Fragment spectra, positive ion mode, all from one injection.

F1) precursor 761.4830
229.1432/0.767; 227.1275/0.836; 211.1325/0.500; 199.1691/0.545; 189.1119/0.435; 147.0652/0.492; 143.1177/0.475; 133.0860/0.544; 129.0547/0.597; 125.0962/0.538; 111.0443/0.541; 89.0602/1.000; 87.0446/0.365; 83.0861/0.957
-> Small ions: 129.0547 C6H9O3+, 111.0443 C6H7O2+, 89.0602 C4H9O2+, 87.0446 C4H7O2+, 83.0861 C6H11+. Possible markers: 89.0602 (polyethylene glycol unit). Eluted at 5.1 min.

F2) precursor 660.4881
227.1272/0.121 [C12H19O4+]; 189.1120/0.069 [C9H17O4+]; 177.1121/0.199 [C8H17O4+]; 133.0860/0.628; 125.0962/0.089; 117.0912/0.119 [C6H13O2+]; 115.0755/0.102 [C6H11O2+]; 107.0858/0.090 [C8H11+]; 101.0601/0.404 [C5H9O2+]; 89.0602/1.000 [C4H9O2+]; 87.0446/0.153 [C4H7O2+]; 85.1017/0.266 [C6H13+]; 83.0861/0.102 [C6H11+]; 81.0705/0.076 [C6H9+]
-> Tentatively CCCCCCCCCCOCCOCCOCCOCCOCCOCCOCCOCCOCCOCCOCCO or a related isomer (C32H66O12, [M+NH4]+). Class: Organooxygen compounds. Estimated probability 0.52. Eluted at 5.1 min.
Candidates for C32H66O12 [M+NH4]+, with the chance of each: CCCCCCCCCCOCCOCCOCCOCCOCCOCCOCCOCCOCCOCCOCCO, p=0.37; something else, p=0.63

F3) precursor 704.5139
227.1269/0.092; 184.0731/0.081; 177.1121/0.206 [C8H17O4+]; 133.0859/0.648; 125.0962/0.085; 117.0912/0.121 [C6H13O2+]; 115.0756/0.079 [C6H11O2+]; 107.0858/0.078 [C8H11+]; 95.0859/0.081 [C7H11+]; 89.0602/1.000 [C4H9O2+]; 87.0446/0.186 [C4H7O2+]; 85.1017/0.270 [C6H13+]; 83.0861/0.122 [C6H11+]; 81.0704/0.086 [C6H9+]
-> Tentatively CCCCCCCCCCOCCOCCOCCOCCOCCOCCOCCOCCOCCOCCOCCOCCO or a related isomer (C34H70O13, [M+NH4]+). Class: Organooxygen compounds. Estimated probability 0.51. Eluted at 5.1 min.
Candidates for C34H70O13 [M+NH4]+, with the chance of each: CCCCCCCCCCOCCOCCOCCOCCOCCOCCOCCOCCOCCOCCOCCOCCO, p=0.51; something else, p=0.49

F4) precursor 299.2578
245.2260/0.258 [C18H29+]; 155.1429/0.263 [C10H19O+]; 141.1273/0.283 [C9H17O+]; 133.1029/0.232; 123.1184/0.284; 121.1013/0.191 [C9H13+]; 111.1171/0.235 [C8H15+]; 109.1015/0.477 [C8H13+]; 107.0859/0.203 [C8H11+]; 100.0761/1.000; 97.1016/0.504 [C7H13+]; 95.0860/0.722 [C7H11+]; 83.0861/0.506 [C6H11+]; 81.0705/0.705 [C6H9+]
-> Likely formula C18H34O3 ([M+H]+, ion C18H35O3+). Estimated probability 0.77. Eluted at 5.1 min.
Candidates for C18H34O3 [M+H]+, with the chance of each: FA 18:1+1O, CCCCCCCCC1OC1CCCCCCCC(=O)O, p=0.22; something else, p=0.78

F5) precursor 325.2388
325.2428/0.265; 135.1168/0.353 [C10H15+]; 129.0547/0.312 [C6H9O3+]; 123.1169/0.292 [C9H15+]; 121.1014/0.570 [C9H13+]; 119.0340/0.567 [C4H7O4+]; 109.1014/0.472 [C8H13+]; 107.0858/0.365 [C8H11+]; 97.1016/0.291 [C7H13+]; 97.0652/0.268 [C6H9O+]; 95.0860/1.000 [C7H11+]; 93.0703/0.517 [C7H9+]; 83.0860/0.409 [C6H11+]; 81.0704/0.791 [C6H9+]
-> Tentatively the lipid MG 16:3 (C19H32O4, [M+H]+). Estimated probability 0.51. Eluted at 5.1 min.

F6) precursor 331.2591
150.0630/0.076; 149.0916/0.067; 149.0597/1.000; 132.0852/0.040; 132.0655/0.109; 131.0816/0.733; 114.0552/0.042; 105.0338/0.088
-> Small ions: 149.0916 C5H13N2O3+, 132.0655 C5H10NO3+, 131.0816 C5H11N2O2+. Eluted at 5.1 min.

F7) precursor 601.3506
227.1276/0.423 [C12H19O4+]; 189.1120/0.286 [C9H17O4+]; 177.1145/0.182; 133.0860/0.610; 125.0962/0.338; 119.0857/0.168 [C9H11+]; 109.1015/0.188 [C8H13+]; 107.0859/0.203 [C8H11+]; 97.1016/0.249 [C7H13+]; 95.0860/0.173 [C7H11+]; 89.0602/1.000; 87.0446/0.289 [C4H7O2+]; 83.0861/0.200 [C6H11+]; 81.0705/0.203 [C6H9+]
-> Best ion formula, uncertain: C38H49O6+. The call may need more than this one scan. Estimated probability 0.53. Eluted at 5.1 min.
Candidates for C19H24O3 [2M+H]+, with the chance of each: Testolactone, CC12CCC3C(CCC4=CC(=O)C=CC43C)C1CCC(=O)O2, p=0.16; 14-Hydroxyandrosta-1,4-diene-3,17-dione, CC12C=CC(=O)C=C1CCC1C2CCC2(C)C(=O)CCC12O, p=0.07; CC12C=CC(=O)C=C1CCC1C2C(O)CC2(C)C(=O)CCC12, p=0.06; CC12C=CC(=O)C=C1CCC1C2CC(O)C2(C)C(=O)CCC12, p=0.03; 9alpha-hydroxyandrosta-1,4-diene-3,17-dione, CC12CCC3(O)C(CCC4=CC(=O)C=CC43C)C1CCC2=O, p=0.03; something else, p=0.65

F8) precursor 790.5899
447.3466/0.062; 233.1744/0.149 [C12H25O4+]; 227.1273/0.045 [C12H19O4+]; 176.1362/0.044; 175.1328/0.408 [C9H19O3+]; 133.0860/0.125; 118.0945/0.066; 117.0912/1.000 [C6H13O2+]; 115.0756/0.204 [C6H11O2+]; 101.0964/0.052 [C6H13O+]; 99.0808/0.077 [C6H11O+]; 89.0602/0.201 [C4H9O2+]; 87.0446/0.086 [C4H7O2+]; 81.0704/0.048 [C6H9+]
-> Likely CC(O)COC(C)COC(C)COC(C)COC(C)COC(C)COC(C)COC(C)COC(C)COC(C)COC(C)COC(C)COC(C)CO (C39H80O14, [M+NH4]+). Class: Organooxygen compounds. Estimated probability 0.73. Eluted at 5.1 min.
Candidates for C39H80O14 [M+NH4]+, with the chance of each: CC(O)COC(C)COC(C)COC(C)COC(C)COC(C)COC(C)COC(C)COC(C)COC(C)COC(C)COC(C)COC(C)CO, p=0.73; something else, p=0.27

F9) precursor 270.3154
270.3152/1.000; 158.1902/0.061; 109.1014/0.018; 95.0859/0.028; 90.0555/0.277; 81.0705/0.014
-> Ion formula C18H40N+; adduct and structure open. Eluted at 5.1 min.

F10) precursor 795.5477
795.5439/1.000 [C39H80NaO14+ (precursor)]; 227.1275/0.025 [C12H19O4+]; 133.0859/0.042; 125.0962/0.022; 115.0755/0.015 [C6H11O2+]; 109.1015/0.016 [C8H13+]; 107.0860/0.020 [C8H11+]; 97.1017/0.018 [C7H13+]; 95.0860/0.020 [C7H11+]; 93.0703/0.015 [C7H9+]; 89.0602/0.090 [C4H9O2+]; 87.0447/0.028 [C4H7O2+]; 83.0863/0.015 [C6H11+]; 81.0704/0.020 [C6H9+]
-> Best ion formula, uncertain: C39H80NaO14+. This ion alone may not settle the call. Estimated probability 0.62. Eluted at 5.1 min.

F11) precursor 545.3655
545.3658/1.000 [C27H54NaO9+ (precursor)]; 227.1311/0.071; 177.1146/0.069; 133.0860/0.237; 125.0962/0.120; 124.9999/0.079; 109.1015/0.079 [C8H13+]; 107.0859/0.081 [C8H11+]; 97.1017/0.069 [C7H13+]; 95.0860/0.121 [C7H11+]; 89.0602/0.439 [C4H9O2+]; 87.0446/0.121 [C4H7O2+]; 83.0861/0.078 [C6H11+]; 81.0705/0.094 [C6H9+]
-> Likely formula C27H54O9 ([M+Na]+, ion C27H54NaO9+). Class: Organooxygen compounds. This ion alone may not settle the call. Estimated probability 0.88. Eluted at 5.2 min.

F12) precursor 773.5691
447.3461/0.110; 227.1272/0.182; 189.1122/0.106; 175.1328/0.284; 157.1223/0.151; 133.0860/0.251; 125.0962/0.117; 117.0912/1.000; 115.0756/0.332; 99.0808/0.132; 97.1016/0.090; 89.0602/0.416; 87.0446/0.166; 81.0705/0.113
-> Small ions: 117.0912 C6H13O2+, 115.0756 C6H11O2+, 99.0808 C6H11O+, 97.1016 C7H13+, 89.0602 C4H9O2+, 87.0446 C4H7O2+, 81.0705 C6H9+. Possible markers: 89.0602 (polyethylene glycol unit). Eluted at 5.2 min.

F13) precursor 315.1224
188.1149/0.054; 187.1116/0.324 [C13H15O+]; 150.0630/0.115; 149.0596/1.000 [C9H9O2+]; 105.0338/0.195 [C7H5O+]
-> Likely Diethylene glycol dibenzoate, O=C(OCCOCCOC(=O)c1ccccc1)c1ccccc1 or a close isomer (C18H18O5, [M+H]+). Estimated probability 0.86. Eluted at 5.2 min.
Candidates for C18H18O5 [M+H]+, with the chance of each: Diethylene glycol dibenzoate, O=C(OCCOCCOC(=O)c1ccccc1)c1ccccc1, p=0.41; something else, p=0.59

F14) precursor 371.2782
269.2666/0.196; 268.2632/1.000; 226.2163/0.264; 129.0547/0.202 [C6H9O3+]; 111.0443/0.296 [C6H7O2+]; 109.1015/0.246 [C8H13+]; 107.0858/0.156 [C8H11+]; 101.0601/0.240 [C5H9O2+]; 97.1016/0.275 [C7H13+]; 95.0859/0.337 [C7H11+]; 93.0703/0.155 [C7H9+]; 85.0289/0.183 [C4H5O2+]; 83.0861/0.275 [C6H11+]; 81.0705/0.277 [C6H9+]
-> Likely formula C21H38O5 ([M+H]+, ion C21H39O5+). A better scan would help confirm this. Estimated probability 0.75. Eluted at 5.2 min.

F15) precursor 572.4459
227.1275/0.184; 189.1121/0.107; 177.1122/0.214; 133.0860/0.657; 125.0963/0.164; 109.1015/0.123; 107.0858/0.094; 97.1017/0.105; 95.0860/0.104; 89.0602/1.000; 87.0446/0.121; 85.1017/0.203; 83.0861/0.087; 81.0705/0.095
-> Small ions: 109.1015 C8H13+, 107.0858 C8H11+, 97.1017 C7H13+, 95.0860 C7H11+, 89.0602 C4H9O2+, 87.0446 C4H7O2+, 85.1017 C6H13+, 83.0861 C6H11+, 81.0705 C6H9+. Possible markers: 89.0602 (polyethylene glycol unit). Eluted at 5.2 min.

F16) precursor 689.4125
443.2637/0.479 [C23H39O8+]; 229.1469/0.441; 215.1275/0.481 [C11H19O4+]; 211.1360/0.525; 147.0651/0.605 [C6H11O4+]; 133.0860/0.521; 129.0547/0.967 [C6H9O3+]; 115.0757/0.230 [C6H11O2+]; 111.0444/1.000 [C6H7O2+]; 101.0601/0.568 [C5H9O2+]; 89.0602/0.945 [C4H9O2+]; 87.0446/0.306 [C4H7O2+]; 83.0861/0.699 [C6H11+]; 81.0705/0.223 [C6H9+]
-> Likely formula C35H60O13 ([M+H]+, ion C35H61O13+). Estimated probability 0.79. Eluted at 5.2 min.

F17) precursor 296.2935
296.2945/1.000 [C19H38NO+ (precursor)]; 279.2317/0.065; 219.2106/0.033 [C16H27+]; 135.1169/0.049 [C10H15+]; 123.1170/0.036 [C9H15+]; 121.1013/0.055 [C9H13+]; 109.1015/0.069 [C8H13+]; 107.0859/0.046 [C8H11+]; 97.1016/0.047 [C7H13+]; 95.0860/0.125 [C7H11+]; 93.0703/0.040 [C7H9+]; 85.1017/0.053 [C6H13+]; 83.0861/0.062 [C6H11+]; 81.0705/0.093 [C6H9+]
-> Best ion formula, uncertain: C19H38NO+. A better scan would help confirm this. Estimated probability 0.71. Eluted at 5.2 min.

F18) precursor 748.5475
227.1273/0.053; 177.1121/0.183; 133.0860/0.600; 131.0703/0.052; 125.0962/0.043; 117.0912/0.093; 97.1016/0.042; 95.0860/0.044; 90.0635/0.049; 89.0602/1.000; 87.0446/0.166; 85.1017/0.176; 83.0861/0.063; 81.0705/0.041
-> Candidate ion formulas, none certain: C40H79NO9P+ 0.83. If right, neutral C40H78NO9P, [M+H]+. If C40H79NO9P+: peaks explained: 227.1273 C12H19O4+, 131.0703 C6H11O3+, 117.0912 C6H13O2+, 97.1016 C7H13+, 95.0860 C7H11+, 87.0446 C4H7O2+, 85.1017 C6H13+, 83.0861 C6H11+, 81.0705 C6H9+. Eluted at 5.2 min.

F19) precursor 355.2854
263.2365/0.420 [C18H31O+]; 245.2261/0.548 [C18H29+]; 161.1323/0.306 [C12H17+]; 135.1168/0.304 [C10H15+]; 133.1012/0.333; 123.1169/0.366 [C9H15+]; 121.1013/0.463 [C9H13+]; 119.0857/0.292 [C9H11+]; 109.1014/0.725 [C8H13+]; 107.0858/0.336 [C8H11+]; 95.0859/1.000 [C7H11+]; 93.0703/0.310 [C7H9+]; 83.0861/0.330 [C6H11+]; 81.0704/0.954 [C6H9+]
-> Likely formula C21H38O4 ([M+H]+, ion C21H39O4+). Estimated probability 0.95. Eluted at 5.2 min.

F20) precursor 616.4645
459.2799/0.041 [C20H43O11+]; 221.1381/0.040 [C10H21O5+]; 201.1118/0.043 [C10H17O4+]; 177.1120/0.202 [C8H17O4+]; 134.0893/0.046; 133.0860/0.604; 117.0912/0.071 [C6H13O2+]; 90.0635/0.045; 89.0602/1.000 [C4H9O2+]; 87.0446/0.102 [C4H7O2+]; 85.1017/0.188 [C6H13+]
-> Tentatively CCCCCCCCCCOCCOCCOCCOCCOCCOCCOCCOCCOCCOCCO or a related isomer (C30H62O11, [M+NH4]+). Class: Organooxygen compounds. Estimated probability 0.59. Eluted at 5.2 min.
Candidates for C30H62O11 [M+NH4]+, with the chance of each: CCCCCCCCCCOCCOCCOCCOCCOCCOCCOCCOCCOCCOCCO, p=0.59; something else, p=0.41

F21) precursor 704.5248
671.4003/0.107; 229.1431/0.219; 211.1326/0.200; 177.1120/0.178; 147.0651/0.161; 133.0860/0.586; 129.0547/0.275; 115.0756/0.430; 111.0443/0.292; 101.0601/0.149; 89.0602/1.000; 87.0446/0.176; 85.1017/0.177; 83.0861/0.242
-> Small ions: 115.0756 C6H11O2+, 111.0443 C6H7O2+, 101.0601 C5H9O2+, 89.0602 C4H9O2+, 87.0446 C4H7O2+, 85.1017 C6H13+, 83.0861 C6H11+. Possible markers: 89.0602 (polyethylene glycol unit). Candidate ion formulas, none certain: C38H75NO8P+ 0.25. Eluted at 5.2 min.

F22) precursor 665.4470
665.4454/1.000 [C32H66NaO12+ (precursor)]; 184.0733/0.124 [C9H12O4+•]; 177.1123/0.080 [C8H17O4+]; 133.0860/0.229; 125.0963/0.043; 124.9999/0.056; 109.1015/0.045 [C8H13+]; 107.0858/0.054 [C8H11+]; 97.1016/0.047 [C7H13+]; 95.0860/0.064 [C7H11+]; 89.0602/0.413 [C4H9O2+]; 87.0446/0.097 [C4H7O2+]; 83.0861/0.046 [C6H11+]; 81.0705/0.059 [C6H9+]
-> Likely formula C32H66O12 ([M+Na]+, ion C32H66NaO12+). This ion alone may not settle the call. Estimated probability 0.70. Eluted at 5.2 min.

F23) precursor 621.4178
621.4188/1.000 [C30H62NaO11+ (precursor)]; 525.4003/0.038 [C27H57O9+]; 177.1122/0.068 [C8H17O4+]; 133.0860/0.198; 125.0961/0.035; 117.0911/0.033 [C6H13O2+]; 109.1015/0.043 [C8H13+]; 107.0858/0.041 [C8H11+]; 95.0860/0.051 [C7H11+]; 89.0602/0.340 [C4H9O2+]; 87.0446/0.085 [C4H7O2+]; 85.1017/0.044 [C6H13+]; 83.0861/0.034 [C6H11+]; 81.0705/0.047 [C6H9+]
-> Likely formula C30H62O11 ([M+Na]+, ion C30H62NaO11+). This ion alone may not settle the call. Estimated probability 0.78. Eluted at 5.2 min.

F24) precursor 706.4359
671.4001/0.358 [C35H59O12+]; 443.2635/0.345 [C23H39O8+]; 229.1468/0.463 [C15H19NO+•]; 215.1272/0.274 [C11H19O4+]; 211.1359/0.436 [C15H17N+•]; 147.0670/0.429; 133.0860/0.535; 129.0546/0.746 [C6H9O3+]; 124.9999/0.201; 111.0443/0.751 [C6H7O2+]; 101.0601/0.396 [C5H9O2+]; 89.0602/1.000 [C4H9O2+]; 87.0446/0.248 [C4H7O2+]; 83.0861/0.514 [C6H11+]
-> Best ion formula, uncertain: C35H64NO13+. This ion alone may not settle the call. Estimated probability 0.81. Eluted at 5.2 min.

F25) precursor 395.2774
395.2772/1.000 [C21H40NaO5+ (precursor)]; 379.3044/0.159; 239.1487/0.265; 177.1123/0.077; 133.0860/0.398; 121.1014/0.093 [C9H13+]; 116.0708/0.341; 109.1015/0.109 [C8H13+]; 107.0859/0.107 [C8H11+]; 95.0860/0.120 [C7H11+]; 93.0703/0.084 [C7H9+]; 89.0602/0.661; 85.1017/0.139 [C6H13+]; 81.0704/0.128 [C6H9+]
-> Best ion formula, uncertain: C21H40NaO5+. Estimated probability 0.56. Eluted at 5.2 min.

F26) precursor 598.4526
227.2004/0.073 [C14H27O2+]; 215.1640/0.111 [C12H23O3+]; 175.1329/0.067 [C9H19O3+]; 158.1257/0.107; 157.1223/1.000 [C9H17O2+]; 133.0860/0.087; 117.0912/0.166 [C6H13O2+]; 115.0756/0.355 [C6H11O2+]; 101.0965/0.117 [C6H13O+]; 99.0809/0.400 [C6H11O+]; 97.0652/0.064 [C6H9O+]; 89.0602/0.127 [C4H9O2+]; 87.0446/0.047 [C4H7O2+]; 81.0705/0.116 [C6H9+]
-> Likely formula C30H60O10 ([M+NH4]+, ion C30H64NO10+). Class: Organooxygen compounds. Estimated probability 0.89. Eluted at 5.2 min.
Candidates for C30H60O10 [M+NH4]+, with the chance of each: C=CCOCC(C)OCC(C)OCC(C)OCC(C)OCC(C)OCC(C)OCC(C)OCC(C)OCC(C)O (in silico), p=0.16; C=CCOC(C)COC(C)COC(C)COC(C)COC(C)COC(C)COC(C)COC(C)COC(C)CO (in silico), p=0.04; 1,5,9,13,17,21,25,29,33,37-decaoxacyclotetracontane, C1COCCCOCCCOCCCOCCCOCCCOCCCOCCCOCCCOCCCOC1, p=0.03; something else, p=0.77

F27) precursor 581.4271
503.3552/0.125; 227.2003/0.154 [C14H27O2+]; 175.1328/0.060 [C9H19O3+]; 158.1255/0.103; 157.1222/1.000 [C9H17O2+]; 133.0859/0.153; 117.0912/0.227 [C6H13O2+]; 115.0756/0.500 [C6H11O2+]; 101.0964/0.123 [C6H13O+]; 99.0808/0.463 [C6H11O+]; 97.0651/0.106 [C6H9O+]; 89.0602/0.284 [C4H9O2+]; 87.0446/0.083 [C4H7O2+]; 81.0704/0.198 [C6H9+]
-> Likely formula C30H60O10 ([M+H]+, ion C30H61O10+). Estimated probability 0.79. Eluted at 5.2 min.
Candidates for C30H60O10 [M+H]+, with the chance of each: C=CCOCC(C)OCC(C)OCC(C)OCC(C)OCC(C)OCC(C)OCC(C)OCC(C)OCC(C)O (in silico), p=0.06; 1,5,9,13,17,21,25,29,33,37-decaoxacyclotetracontane, C1COCCCOCCCOCCCOCCCOCCCOCCCOCCCOCCCOCCCOC1, p=0.05; something else, p=0.89

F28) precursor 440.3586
424.3346/0.051; 423.3310/0.167 [C22H47O7+]; 399.1783/0.064; 283.1747/0.228 [C12H27O7+]; 229.2159/0.056 [C14H29O2+]; 177.1120/0.178 [C8H17O4+]; 175.1116/0.094 [C12H15O+]; 133.0859/0.572; 109.1014/0.062 [C8H13+]; 107.0858/0.053 [C8H11+]; 95.0859/0.068 [C7H11+]; 89.0602/1.000 [C4H9O2+]; 85.1017/0.208 [C6H13+]; 81.0704/0.056 [C6H9+]
-> Tentatively CCCCCCCCCCOCCOCCOCCOCCOCCOCCO or a related isomer (C22H46O7, [M+NH4]+). Class: Organooxygen compounds. Estimated probability 0.51. Eluted at 5.2 min.
Candidates for C22H46O7 [M+NH4]+, with the chance of each: CCCCCCCCCCOCCOCCOCCOCCOCCOCCO, p=0.39; CC(C)CCCCCCCOCCOCCOCCOCCOCCOCCO, p=0.06; something else, p=0.55

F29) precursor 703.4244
457.2794/0.172 [C24H41O8+]; 229.1431/0.598 [C12H21O4+]; 211.1325/0.549 [C12H19O3+]; 177.1120/0.183 [C8H17O4+]; 147.0651/0.480 [C6H11O4+]; 141.0909/0.186 [C8H13O2+]; 133.0859/0.592; 129.0547/0.731 [C6H9O3+]; 115.0756/0.465 [C6H11O2+]; 111.0443/0.708 [C6H7O2+]; 101.0601/0.416 [C5H9O2+]; 89.0602/1.000 [C4H9O2+]; 87.0446/0.275 [C4H7O2+]; 83.0861/0.602 [C6H11+]
-> Best ion formula, uncertain: C36H63O13+. This ion alone may not settle the call. Estimated probability 0.73. Eluted at 5.3 min.

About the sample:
Listed for the study as a whole: Homo sapiens, environmental samples
Acquired on: Orbitrap (Q-Exactive)
Study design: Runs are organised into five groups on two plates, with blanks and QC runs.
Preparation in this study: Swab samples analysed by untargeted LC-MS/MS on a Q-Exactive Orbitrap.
Sample metadata: material: swab
